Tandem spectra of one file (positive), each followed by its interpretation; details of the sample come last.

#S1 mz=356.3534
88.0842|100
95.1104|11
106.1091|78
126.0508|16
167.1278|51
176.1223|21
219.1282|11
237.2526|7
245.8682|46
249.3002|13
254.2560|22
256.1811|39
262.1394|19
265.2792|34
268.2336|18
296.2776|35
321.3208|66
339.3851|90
Ion formula probably C22H46NO2+. Much of the strong signal is not assigned to this ion. It comes off at 855 s.

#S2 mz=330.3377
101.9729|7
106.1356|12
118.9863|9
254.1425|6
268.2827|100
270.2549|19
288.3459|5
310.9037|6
Ion formula probably C20H44NO2+. Much of the strong signal is not assigned to this ion. It comes off at 856 s.

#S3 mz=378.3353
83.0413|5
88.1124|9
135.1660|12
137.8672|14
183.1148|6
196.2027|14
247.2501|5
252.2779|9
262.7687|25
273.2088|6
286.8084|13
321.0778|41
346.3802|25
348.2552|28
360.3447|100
Composition C22H45NNaO2+; not identified further. This ion alone may not settle the call. Much of the strong signal is not assigned to this ion. It comes off at 857 s.

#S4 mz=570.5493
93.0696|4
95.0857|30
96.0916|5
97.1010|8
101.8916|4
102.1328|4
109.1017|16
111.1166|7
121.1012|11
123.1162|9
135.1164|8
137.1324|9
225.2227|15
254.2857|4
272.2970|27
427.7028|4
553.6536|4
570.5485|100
By mass alone: 137.1324 C10H17+, 121.1012 C9H13+, 109.1017 C8H13+, 97.1010 C7H13+, 95.0857 C7H11+. No confident formula. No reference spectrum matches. It comes off at 857 s.

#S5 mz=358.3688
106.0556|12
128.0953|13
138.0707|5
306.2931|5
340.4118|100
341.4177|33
Composition C22H48NO2+; not identified further. A better scan would help confirm this. It comes off at 860 s.

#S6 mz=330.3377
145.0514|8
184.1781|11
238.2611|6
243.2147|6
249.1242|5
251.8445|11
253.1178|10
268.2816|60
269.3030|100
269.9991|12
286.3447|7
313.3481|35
Ion formula probably C20H44NO2+. Much of the strong signal is not assigned to this ion. It comes off at 866 s.

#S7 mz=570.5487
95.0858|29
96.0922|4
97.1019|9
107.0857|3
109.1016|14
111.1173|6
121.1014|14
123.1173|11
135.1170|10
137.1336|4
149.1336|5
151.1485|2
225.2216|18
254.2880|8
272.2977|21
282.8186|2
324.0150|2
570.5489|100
By mass alone: 151.1485 C11H19+, 135.1170 C10H15+, 123.1173 C9H15+, 121.1014 C9H13+, 111.1173 C8H15+, 109.1016 C8H13+, 107.0857 C8H11+, 97.1019 C7H13+, 95.0858 C7H11+. No confident formula. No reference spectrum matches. It comes off at 868 s.

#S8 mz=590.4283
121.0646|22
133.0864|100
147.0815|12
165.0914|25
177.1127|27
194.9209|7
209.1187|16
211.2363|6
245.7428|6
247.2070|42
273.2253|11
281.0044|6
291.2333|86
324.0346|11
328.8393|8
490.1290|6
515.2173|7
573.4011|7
Tentatively CCCCCCCCCc1ccc(OCCOCCOCCOCCOCCOCCOCCOCCO)cc1 or a related isomer (C31H56O9, [M+NH4]+). (p = 0.52). It comes off at 872 s.
Assigned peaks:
- 121.0646 C8H9O+
- 147.0815 C10H11O+
- 165.0914 C10H13O2+
- 209.1187 C12H17O3+
- 247.2070 C17H27O+
- 291.2333 C19H31O2+
- 573.4011 C31H57O9+ (NH3 lost)
Chance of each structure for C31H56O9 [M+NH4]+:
- CCCCCCCCCc1ccc(OCCOCCOCCOCCOCCOCCOCCOCCO)cc1 (33%)
- CCC(C)CCC(CC)c1ccc(OCCOCCOCCOCCOCCOCCOCCOCCO)cc1 (4%)
- CCCCCCC(C)(C)c1ccc(OCCOCCOCCOCCOCCOCCOCCOCCO)cc1 (4%)
- CCCCC(CCCC)c1ccc(OCCOCCOCCOCCOCCOCCOCCOCCO)cc1 (3%)
- something else (56%)

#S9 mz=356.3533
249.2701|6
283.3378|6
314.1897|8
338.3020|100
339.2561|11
Composition C22H46NO2+; not identified further. Much of the strong signal is not assigned to this ion. It comes off at 876 s.

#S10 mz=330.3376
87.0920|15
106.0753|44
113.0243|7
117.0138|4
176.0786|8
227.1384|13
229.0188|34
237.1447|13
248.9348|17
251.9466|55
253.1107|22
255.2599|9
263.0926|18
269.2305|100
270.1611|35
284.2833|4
Ion formula probably C20H44NO2+. Much of the strong signal is not assigned to this ion. It comes off at 876 s.

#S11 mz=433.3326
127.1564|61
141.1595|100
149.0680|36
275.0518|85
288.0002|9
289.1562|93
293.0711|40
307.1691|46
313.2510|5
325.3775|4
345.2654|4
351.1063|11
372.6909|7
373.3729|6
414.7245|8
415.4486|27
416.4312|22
Composition C27H45O4+; not identified further. A better scan would help confirm this. Much of the strong signal is not assigned to this ion. It comes off at 879 s.

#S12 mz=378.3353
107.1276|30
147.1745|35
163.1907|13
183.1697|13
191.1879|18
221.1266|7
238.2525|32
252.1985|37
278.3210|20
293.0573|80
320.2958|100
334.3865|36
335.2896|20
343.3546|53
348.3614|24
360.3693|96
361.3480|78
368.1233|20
Ion formula probably C22H45NNaO2+. This ion alone may not settle the call. Much of the strong signal is not assigned to this ion. It comes off at 881 s.

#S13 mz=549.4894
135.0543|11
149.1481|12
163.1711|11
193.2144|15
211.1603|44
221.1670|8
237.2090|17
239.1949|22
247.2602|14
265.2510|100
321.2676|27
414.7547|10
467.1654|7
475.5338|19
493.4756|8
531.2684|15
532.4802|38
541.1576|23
Composition C35H65O4+; not identified further. A better scan would help confirm this. Much of the strong signal is not assigned to this ion. It comes off at 882 s.

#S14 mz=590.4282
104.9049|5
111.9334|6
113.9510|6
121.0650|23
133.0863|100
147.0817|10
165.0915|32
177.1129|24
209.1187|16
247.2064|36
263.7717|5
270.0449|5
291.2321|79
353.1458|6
Tentatively CCCCCCCCCc1ccc(OCCOCCOCCOCCOCCOCCOCCOCCO)cc1 or a related isomer (C31H56O9, [M+NH4]+). (p = 0.52). It comes off at 882 s.
Assigned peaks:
- 121.0650 C8H9O+
- 147.0817 C10H11O+
- 165.0915 C10H13O2+
- 209.1187 C12H17O3+
- 247.2064 C17H27O+
- 291.2321 C19H31O2+
Chance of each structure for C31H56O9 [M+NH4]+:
- CCCCCCCCCc1ccc(OCCOCCOCCOCCOCCOCCOCCOCCO)cc1 (34%)
- CCC(C)CCC(CC)c1ccc(OCCOCCOCCOCCOCCOCCOCCOCCO)cc1 (4%)
- CCCCCCC(C)(C)c1ccc(OCCOCCOCCOCCOCCOCCOCCOCCO)cc1 (4%)
- CCCCC(CCCC)c1ccc(OCCOCCOCCOCCOCCOCCOCCOCCO)cc1 (3%)
- something else (55%)

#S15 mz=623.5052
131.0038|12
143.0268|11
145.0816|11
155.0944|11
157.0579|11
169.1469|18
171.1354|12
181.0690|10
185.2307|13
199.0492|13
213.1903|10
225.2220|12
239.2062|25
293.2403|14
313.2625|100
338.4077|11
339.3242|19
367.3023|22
Composition C41H67O4+; not identified further. A better scan would help confirm this. Much of the strong signal is not assigned to this ion. It comes off at 887 s.

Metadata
Species: Homo sapiens
MS platform: LTQ Orbitrap Velos
Study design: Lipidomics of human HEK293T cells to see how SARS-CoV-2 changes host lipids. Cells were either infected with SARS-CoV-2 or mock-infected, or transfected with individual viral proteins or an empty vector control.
Material: cells
Time: 48 h
Treatment: viral protein ORF3a plasmid
Strain: HEK293T
Data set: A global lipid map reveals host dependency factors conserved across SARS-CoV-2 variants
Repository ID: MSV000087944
